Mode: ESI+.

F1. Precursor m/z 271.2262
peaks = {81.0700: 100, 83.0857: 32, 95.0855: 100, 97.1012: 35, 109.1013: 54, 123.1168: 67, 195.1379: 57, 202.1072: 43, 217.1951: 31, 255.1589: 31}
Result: Precursor loses 3 H2O to 217.1951. Fragments with one fitting formula: 109.1013 C8H13+, 97.1012 C7H13+, 95.0855 C7H11+, 83.0857 C6H11+, 81.0700 C6H9+. Eluted at 277 s.

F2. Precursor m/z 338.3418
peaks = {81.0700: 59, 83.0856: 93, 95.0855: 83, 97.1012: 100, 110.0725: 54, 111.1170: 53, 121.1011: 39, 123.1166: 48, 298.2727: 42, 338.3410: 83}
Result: C22H44NO+; most likely C22H43NO as [M+H]+. No structure assigned. Class: Fatty Acyls. Eluted at 278 s.
Peak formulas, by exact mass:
81.0700 C6H9+
83.0856 C6H11+
95.0855 C7H11+
97.1012 C7H13+
111.1170 C8H15+
338.3410 C22H44NO+ (precursor)

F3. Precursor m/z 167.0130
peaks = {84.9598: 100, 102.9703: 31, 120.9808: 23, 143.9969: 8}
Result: Reads as inorganic or metal-containing ion. Eluted at 278 s.

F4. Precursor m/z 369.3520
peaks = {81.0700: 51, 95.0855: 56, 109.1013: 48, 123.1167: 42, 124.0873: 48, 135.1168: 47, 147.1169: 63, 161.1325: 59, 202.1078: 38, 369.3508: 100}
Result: Fragments with one fitting formula: 161.1325 C12H17+, 147.1169 C11H15+, 109.1013 C8H13+, 95.0855 C7H11+, 81.0700 C6H9+. Eluted at 278 s.

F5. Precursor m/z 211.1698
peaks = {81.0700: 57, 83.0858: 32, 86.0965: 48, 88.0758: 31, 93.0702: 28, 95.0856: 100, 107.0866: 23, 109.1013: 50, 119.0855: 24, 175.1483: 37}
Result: Precursor loses 2 H2O to 175.1483. Fragments with one fitting formula: 109.1013 C8H13+, 95.0856 C7H11+, 93.0702 C7H9+, 83.0858 C6H11+, 81.0700 C6H9+. Eluted at 279 s.

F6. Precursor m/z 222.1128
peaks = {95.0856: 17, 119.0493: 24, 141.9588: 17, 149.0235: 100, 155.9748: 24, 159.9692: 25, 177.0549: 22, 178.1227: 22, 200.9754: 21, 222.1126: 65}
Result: The ion is C12H16NO3+. This scan alone may not settle the call. Eluted at 279 s.
Peak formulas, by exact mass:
95.0856 C7H11+
119.0493 C8H7O+
149.0235 C8H5O3+ (loss of C4H11N)
177.0549 C10H9O3+ (loss of C2H7N)
178.1227 C11H16NO+ (loss of CO2)
222.1126 C12H16NO3+ (precursor)
Structure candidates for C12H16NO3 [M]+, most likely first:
C[N+](C)(C)CC(=O)c1ccc(C(=O)O)cc1 (in silico): 0.09
[2-(1,3-benzodioxol-5-yl)-2-oxoethyl]-trimethylazanium, C[N+](C)(C)CC(=O)c1ccc2c(c1)OCO2: 0.03
something else: 0.88

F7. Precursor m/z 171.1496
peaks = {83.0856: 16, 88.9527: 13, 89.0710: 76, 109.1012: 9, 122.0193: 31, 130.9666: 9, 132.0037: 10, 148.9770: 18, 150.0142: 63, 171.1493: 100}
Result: Ion formula probably C9H19N2O+. This spectrum alone may not be enough to confirm it. Eluted at 279 s.

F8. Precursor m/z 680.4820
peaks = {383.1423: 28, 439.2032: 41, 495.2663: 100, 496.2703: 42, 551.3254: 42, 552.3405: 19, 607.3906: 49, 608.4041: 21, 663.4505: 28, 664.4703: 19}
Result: [M+NH4]+ of C42H63O4P; probably Tris(2,4-di-tert-butylphenyl)phosphate, CC(C)(C)c1ccc(OP(=O)(Oc2ccc(C(C)(C)C)cc2C(C)(C)C)Oc2ccc(C(C)(C)C)cc2C(C)(C)C)c(C(C)(C)C)c1 or a near isomer. Eluted at 280 s.
Peak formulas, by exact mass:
383.1423 C22H24O4P+
439.2032 C26H32O4P+
495.2663 C30H40O4P+
607.3906 C38H56O4P+ (loss of C4H11N)
663.4505 C42H64O4P+ (loss of NH3)
Structure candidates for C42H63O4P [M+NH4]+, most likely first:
Tris(2,4-di-tert-butylphenyl)phosphate, CC(C)(C)c1ccc(OP(=O)(Oc2ccc(C(C)(C)C)cc2C(C)(C)C)Oc2ccc(C(C)(C)C)cc2C(C)(C)C)c(C(C)(C)C)c1: 0.39
something else: 0.61

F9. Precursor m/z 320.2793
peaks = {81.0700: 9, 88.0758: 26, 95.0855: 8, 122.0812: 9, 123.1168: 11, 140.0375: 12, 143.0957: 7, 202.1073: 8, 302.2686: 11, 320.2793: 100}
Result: C17H38NO4+; most likely C17H37NO4 as [M+H]+. No structure assigned. Eluted at 281 s.
Peak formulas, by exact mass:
81.0700 C6H9+
88.0758 C4H10NO+
95.0855 C7H11+
122.0812 C4H12NO3+
302.2686 C17H36NO3+ (loss of H2O)
320.2793 C17H38NO4+ (precursor)

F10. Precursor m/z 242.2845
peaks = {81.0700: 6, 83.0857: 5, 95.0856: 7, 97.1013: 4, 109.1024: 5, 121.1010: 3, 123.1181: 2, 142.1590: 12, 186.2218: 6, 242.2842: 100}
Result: Tentatively Tetrabutylammonium, CCCC[N+](CCCC)(CCCC)CCCC (C16H36N, [M]+). Eluted at 281 s.

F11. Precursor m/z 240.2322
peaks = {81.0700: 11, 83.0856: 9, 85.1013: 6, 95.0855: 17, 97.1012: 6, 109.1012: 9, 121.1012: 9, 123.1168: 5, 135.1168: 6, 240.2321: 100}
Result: Ion formula probably C15H30NO+. Eluted at 281 s.
Peak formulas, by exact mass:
81.0700 C6H9+
83.0856 C6H11+
85.1013 C6H13+
95.0855 C7H11+
97.1012 C7H13+
109.1012 C8H13+
240.2321 C15H30NO+ (precursor)

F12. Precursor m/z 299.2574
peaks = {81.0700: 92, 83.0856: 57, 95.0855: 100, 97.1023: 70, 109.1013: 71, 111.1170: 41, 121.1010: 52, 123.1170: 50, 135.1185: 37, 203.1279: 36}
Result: Ion formula probably C18H35O3+. Eluted at 282 s.
Peak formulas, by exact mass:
81.0700 C6H9+
83.0856 C6H11+
95.0855 C7H11+
109.1013 C8H13+
111.1170 C8H15+

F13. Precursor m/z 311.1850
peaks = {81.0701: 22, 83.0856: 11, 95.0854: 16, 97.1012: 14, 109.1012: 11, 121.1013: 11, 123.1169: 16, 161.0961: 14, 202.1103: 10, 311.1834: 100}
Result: Fragments with one fitting formula: 109.1012 C8H13+, 97.1012 C7H13+, 95.0854 C7H11+, 83.0856 C6H11+, 81.0701 C6H9+. Eluted at 282 s.

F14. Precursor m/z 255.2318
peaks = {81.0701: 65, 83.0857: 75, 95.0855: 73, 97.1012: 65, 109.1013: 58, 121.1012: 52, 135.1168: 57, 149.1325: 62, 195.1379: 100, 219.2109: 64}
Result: The ion is C16H31O2+. Eluted at 283 s.
Peak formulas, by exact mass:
81.0701 C6H9+
83.0857 C6H11+
95.0855 C7H11+
97.1012 C7H13+
109.1013 C8H13+
219.2109 C16H27+ (loss of 2 H2O)

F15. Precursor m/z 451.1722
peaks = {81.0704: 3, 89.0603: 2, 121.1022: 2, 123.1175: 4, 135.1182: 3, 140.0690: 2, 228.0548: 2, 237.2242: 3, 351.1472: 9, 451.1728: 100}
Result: Ion formula probably C24H28NaO7+. Another ion of the same compound would help confirm this. Eluted at 283 s.

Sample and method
Listed for the study as a whole: Homo sapiens, Propionibacterium acnes
Mass spectrometer: Q Exactive
Study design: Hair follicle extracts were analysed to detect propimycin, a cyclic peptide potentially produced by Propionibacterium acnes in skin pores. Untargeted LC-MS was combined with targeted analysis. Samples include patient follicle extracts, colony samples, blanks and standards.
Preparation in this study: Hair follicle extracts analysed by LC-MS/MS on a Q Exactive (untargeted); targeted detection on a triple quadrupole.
Data set: hair follicles propimycin detection
Accession: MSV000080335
